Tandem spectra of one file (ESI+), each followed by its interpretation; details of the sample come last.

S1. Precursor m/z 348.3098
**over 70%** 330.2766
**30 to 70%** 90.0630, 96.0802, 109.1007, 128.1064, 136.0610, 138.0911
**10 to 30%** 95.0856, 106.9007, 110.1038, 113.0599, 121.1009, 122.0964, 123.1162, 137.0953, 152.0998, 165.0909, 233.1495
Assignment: Fragments with one fitting formula: 123.1162 C9H15+, 122.0964 C8H12N+, 121.1009 C9H13+, 113.0599 C6H9O2+, 109.1007 C8H13+, 96.0802 C6H10N+, 95.0856 C7H11+. No confident formula. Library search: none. Observed at 1499 s.

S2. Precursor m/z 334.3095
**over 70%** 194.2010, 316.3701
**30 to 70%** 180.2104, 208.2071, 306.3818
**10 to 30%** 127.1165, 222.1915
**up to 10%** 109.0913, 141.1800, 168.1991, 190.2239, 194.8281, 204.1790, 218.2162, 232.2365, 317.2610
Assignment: The ion is C22H40NO+. This scan alone may not settle the call. Some main peaks are unassigned, so the spectrum may be mixed. Observed at 1502 s.

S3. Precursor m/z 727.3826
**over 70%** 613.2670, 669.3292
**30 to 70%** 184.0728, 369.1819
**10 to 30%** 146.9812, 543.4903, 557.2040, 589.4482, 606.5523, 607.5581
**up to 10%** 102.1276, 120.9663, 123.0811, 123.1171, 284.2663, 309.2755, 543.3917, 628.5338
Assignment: Fragments with one fitting formula: 123.1171 C9H15+, 123.0811 C8H11O+, 102.1276 C6H16N+. No confident formula. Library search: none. Observed at 1510 s.

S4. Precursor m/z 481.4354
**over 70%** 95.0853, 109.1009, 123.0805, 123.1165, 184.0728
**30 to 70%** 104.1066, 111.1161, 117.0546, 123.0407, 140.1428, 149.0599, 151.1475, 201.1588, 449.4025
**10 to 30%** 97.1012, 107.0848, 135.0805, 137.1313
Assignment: Fragments with one fitting formula: 151.1475 C11H19+, 140.1428 C9H18N+, 135.0805 C9H11O+, 123.1165 C9H15+, 123.0805 C8H11O+, 117.0546 C5H9O3+, 111.1161 C8H15+, 109.1009 C8H13+, 107.0848 C8H11+, 104.1066 C5H14NO+, 97.1012 C7H13+, 95.0853 C7H11+. Often a marker: 104.1066 (choline); isomers are possible. No confident formula. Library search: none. Observed at 1511 s.

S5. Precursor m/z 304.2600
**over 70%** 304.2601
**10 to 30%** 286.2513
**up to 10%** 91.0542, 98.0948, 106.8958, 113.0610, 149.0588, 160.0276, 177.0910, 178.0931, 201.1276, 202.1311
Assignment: The ion is C18H35NNaO+. Another ion of the same compound would help confirm this. Observed at 1528 s.

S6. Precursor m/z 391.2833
**over 70%** 149.0229 [C8H5O3+]
**30 to 70%** 109.1010 [C8H13+], 123.1165 [C9H15+]
**10 to 30%** 95.0852 [C7H11+], 97.1009 [C7H13+], 107.0852 [C8H11+], 111.1165 [C8H15+], 121.1009 [C9H13+], 123.0412, 123.0801 [C8H11O+], 135.1166 [C10H15+], 137.0961 [C9H13O+], 137.1316 [C10H17+], 149.1319 [C11H17+], 151.1476 [C11H19+], 306.1806 [C18H26O4+•], 333.2765 [C22H37O2+ loss of C2H2O2], 335.2118
Assignment: C24H39O4+; most likely C24H38O4 as [M+H]+. No structure assigned. Confidence 0.84. Observed at 1531 s.

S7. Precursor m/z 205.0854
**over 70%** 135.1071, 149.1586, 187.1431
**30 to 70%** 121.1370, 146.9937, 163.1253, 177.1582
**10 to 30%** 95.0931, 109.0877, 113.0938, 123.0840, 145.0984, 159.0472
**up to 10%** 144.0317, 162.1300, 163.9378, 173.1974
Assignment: The ion is C12H13O3+. This scan alone may not settle the call. Some main peaks are unassigned, so the spectrum may be mixed. Observed at 1536 s.

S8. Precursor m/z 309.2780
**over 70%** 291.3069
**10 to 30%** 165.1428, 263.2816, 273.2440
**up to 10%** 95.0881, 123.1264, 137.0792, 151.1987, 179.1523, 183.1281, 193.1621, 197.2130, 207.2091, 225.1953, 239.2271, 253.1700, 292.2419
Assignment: Best ion formula, uncertain: C20H37O2+. Possibly formed in the source. Some main peaks are unassigned, so the spectrum may be mixed. Observed at 1541 s.

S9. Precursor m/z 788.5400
**over 70%** 184.0728 [C5H15NO4P+], 227.1999 [C14H27O2+]
**30 to 70%** 133.0855
**10 to 30%** 177.1115, 371.2162, 419.2291, 603.5331 [C39H71O4+ loss of C3H8NO6P]
**up to 10%** 117.0907 [C6H13O2+], 123.1163 [C9H15+]
Assignment: Probably PS 36:2, C42H78NO10P, as [M+H]+. Confidence 0.78. Observed at 1543 s.

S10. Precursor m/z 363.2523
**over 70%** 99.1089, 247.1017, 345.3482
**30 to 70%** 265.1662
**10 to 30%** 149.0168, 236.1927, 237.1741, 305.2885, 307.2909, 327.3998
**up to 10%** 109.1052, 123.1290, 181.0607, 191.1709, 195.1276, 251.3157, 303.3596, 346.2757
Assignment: The ion is C22H35O4+. This scan alone may not settle the call. Some main peaks are unassigned, so the spectrum may be mixed. Observed at 1549 s.

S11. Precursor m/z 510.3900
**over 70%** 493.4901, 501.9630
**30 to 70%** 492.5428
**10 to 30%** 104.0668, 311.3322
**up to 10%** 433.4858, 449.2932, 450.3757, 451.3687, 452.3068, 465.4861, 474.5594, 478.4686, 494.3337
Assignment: Best ion formula, uncertain: C26H57NO6P+. Some main peaks are unassigned, so the spectrum may be mixed. Observed at 1570 s.

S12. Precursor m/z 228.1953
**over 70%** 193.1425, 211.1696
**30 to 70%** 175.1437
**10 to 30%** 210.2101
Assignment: The ion is C13H26NO2+. Some main peaks are unassigned, so the spectrum may be mixed. Observed at 1573 s.

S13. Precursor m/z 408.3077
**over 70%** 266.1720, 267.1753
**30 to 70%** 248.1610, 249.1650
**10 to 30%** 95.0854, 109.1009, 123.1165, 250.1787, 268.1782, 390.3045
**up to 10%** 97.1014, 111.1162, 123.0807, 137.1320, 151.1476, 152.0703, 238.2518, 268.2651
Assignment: Fragments with one fitting formula: 151.1476 C11H19+, 137.1320 C10H17+, 123.1165 C9H15+, 123.0807 C8H11O+, 111.1162 C8H15+, 109.1009 C8H13+, 97.1014 C7H13+, 95.0854 C7H11+. No confident formula. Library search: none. Observed at 1573 s.

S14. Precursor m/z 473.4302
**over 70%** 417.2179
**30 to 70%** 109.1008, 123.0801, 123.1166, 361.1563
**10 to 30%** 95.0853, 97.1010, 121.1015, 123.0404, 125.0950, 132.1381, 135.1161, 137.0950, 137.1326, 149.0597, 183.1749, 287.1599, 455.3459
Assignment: Fragments with one fitting formula: 137.1326 C10H17+, 135.1161 C10H15+, 132.1381 C7H18NO+, 123.1166 C9H15+, 121.1015 C9H13+, 109.1008 C8H13+, 97.1010 C7H13+, 95.0853 C7H11+. No confident formula. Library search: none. Observed at 1576 s.

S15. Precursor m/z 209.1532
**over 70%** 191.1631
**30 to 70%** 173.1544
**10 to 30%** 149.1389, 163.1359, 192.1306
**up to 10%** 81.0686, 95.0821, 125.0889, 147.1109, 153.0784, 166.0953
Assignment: The ion is C13H21O2+. This scan alone may not settle the call. Some main peaks are unassigned, so the spectrum may be mixed. Observed at 1579 s.

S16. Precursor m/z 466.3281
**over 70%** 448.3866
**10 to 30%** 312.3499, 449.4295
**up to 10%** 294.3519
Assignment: The ion is C23H49NO6P+. This scan alone may not settle the call. Some main peaks are unassigned, so the spectrum may be mixed. Observed at 1591 s.

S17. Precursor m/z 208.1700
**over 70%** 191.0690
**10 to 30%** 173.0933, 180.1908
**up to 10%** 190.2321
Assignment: The ion is C13H22NO+. This scan alone may not settle the call. Some main peaks are unassigned, so the spectrum may be mixed. Observed at 1594 s.

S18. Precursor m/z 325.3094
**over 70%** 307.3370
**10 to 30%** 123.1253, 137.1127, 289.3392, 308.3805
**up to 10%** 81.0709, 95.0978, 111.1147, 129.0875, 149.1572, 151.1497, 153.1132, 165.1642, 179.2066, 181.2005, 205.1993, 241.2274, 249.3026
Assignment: The ion is C21H41O2+. This scan alone may not settle the call. Some main peaks are unassigned, so the spectrum may be mixed. Observed at 1602 s.

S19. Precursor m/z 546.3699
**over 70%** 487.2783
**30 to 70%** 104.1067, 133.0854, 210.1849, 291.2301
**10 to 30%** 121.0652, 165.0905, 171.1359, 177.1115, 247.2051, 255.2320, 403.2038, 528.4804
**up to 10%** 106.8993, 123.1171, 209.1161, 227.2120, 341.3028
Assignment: Fragments with one fitting formula: 123.1171 C9H15+, 121.0652 C8H9O+, 104.1067 C5H14NO+. Often a marker: 104.1067 (choline); isomers are possible. No confident formula. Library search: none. Observed at 1604 s.

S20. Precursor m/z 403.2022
**over 70%** 347.1400 [C19H24O4P+ loss of C4H8], 403.2026 [C23H32O4P+ precursor]
**10 to 30%** 291.0778 [C15H16O4P+ loss of C8H16]
Assignment: Best ion formula, uncertain: C23H32O4P+. Confidence 0.67. Observed at 1605 s.
Possible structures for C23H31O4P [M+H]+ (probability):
  Cc1cc2c(c(C(C)(C)C)c1)OP(=O)(O)Oc1c(cc(C)cc1C(C)(C)C)C2, p=0.46
  something else, p=0.54

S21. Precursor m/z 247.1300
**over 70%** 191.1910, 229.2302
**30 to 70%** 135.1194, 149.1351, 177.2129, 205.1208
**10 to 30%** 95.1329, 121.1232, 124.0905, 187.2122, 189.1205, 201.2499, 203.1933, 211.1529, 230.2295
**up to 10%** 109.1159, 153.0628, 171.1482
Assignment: Losses from the precursor: HCl to 211.1529, C2H2O to 205.1208. No confident formula. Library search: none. Observed at 1608 s.

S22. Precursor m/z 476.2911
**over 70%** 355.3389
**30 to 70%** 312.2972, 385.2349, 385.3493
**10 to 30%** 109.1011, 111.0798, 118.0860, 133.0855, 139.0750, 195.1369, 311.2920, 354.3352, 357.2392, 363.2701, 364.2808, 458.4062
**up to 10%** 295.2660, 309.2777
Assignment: Fragments with one fitting formula: 118.0860 C5H12NO2+, 109.1011 C8H13+. No confident formula. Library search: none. Observed at 1612 s.

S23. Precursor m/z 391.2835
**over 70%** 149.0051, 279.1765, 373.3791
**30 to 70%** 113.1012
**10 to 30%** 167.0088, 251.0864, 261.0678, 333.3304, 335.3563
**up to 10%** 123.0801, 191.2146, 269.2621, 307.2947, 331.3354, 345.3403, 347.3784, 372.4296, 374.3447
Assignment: Best ion formula, uncertain: C24H39O4+. This scan alone may not settle the call. Some main peaks are unassigned, so the spectrum may be mixed. Observed at 1616 s.

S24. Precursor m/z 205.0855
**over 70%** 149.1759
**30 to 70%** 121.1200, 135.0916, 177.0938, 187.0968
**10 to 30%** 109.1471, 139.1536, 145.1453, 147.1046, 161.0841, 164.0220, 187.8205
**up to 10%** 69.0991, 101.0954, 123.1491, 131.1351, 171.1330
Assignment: The ion is C12H13O3+. This scan alone may not settle the call. Some main peaks are unassigned, so the spectrum may be mixed. Observed at 1618 s.

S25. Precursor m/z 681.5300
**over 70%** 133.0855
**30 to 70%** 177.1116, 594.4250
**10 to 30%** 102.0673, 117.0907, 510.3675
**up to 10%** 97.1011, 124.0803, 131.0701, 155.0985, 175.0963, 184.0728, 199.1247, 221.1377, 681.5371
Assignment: Tentative formulas, best first: C39H74N2O5P+ (score 0.10, explains 90%). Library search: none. Observed at 1630 s.

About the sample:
Organism or sample type: Homo sapiens
Acquired on: LTQ Orbitrap Velos
Study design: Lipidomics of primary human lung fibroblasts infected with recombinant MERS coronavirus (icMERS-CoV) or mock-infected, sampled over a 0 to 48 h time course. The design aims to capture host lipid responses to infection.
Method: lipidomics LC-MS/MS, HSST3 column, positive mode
Time: 48 h
Treatment: icMERS-CoV infection
Material: primary lung fibroblasts
Study: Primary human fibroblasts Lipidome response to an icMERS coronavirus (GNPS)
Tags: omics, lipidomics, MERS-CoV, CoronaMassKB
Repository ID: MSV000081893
